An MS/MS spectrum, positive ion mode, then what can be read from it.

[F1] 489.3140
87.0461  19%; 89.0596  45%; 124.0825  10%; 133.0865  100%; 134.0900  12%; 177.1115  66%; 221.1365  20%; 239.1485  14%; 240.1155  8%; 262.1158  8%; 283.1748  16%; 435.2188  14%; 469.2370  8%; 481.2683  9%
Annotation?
Fragments with one fitting formula: 89.0596 C4H9O2+. No confident formula. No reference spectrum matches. Eluted at 3.4 min.

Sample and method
Sample origin: Homo sapiens
Instrument: maXis
Study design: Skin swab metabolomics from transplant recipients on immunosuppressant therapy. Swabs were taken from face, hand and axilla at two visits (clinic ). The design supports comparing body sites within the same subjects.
This injection: extract: methanol 100%; side: Left; treatment: immunosuppressant therapy after organ transplant; method: reverse phase C18, ESI positive, maXis Impact HD; material: face skin swab; time: clinic visit; clinical group: transplant recipients, chronic illness
Study: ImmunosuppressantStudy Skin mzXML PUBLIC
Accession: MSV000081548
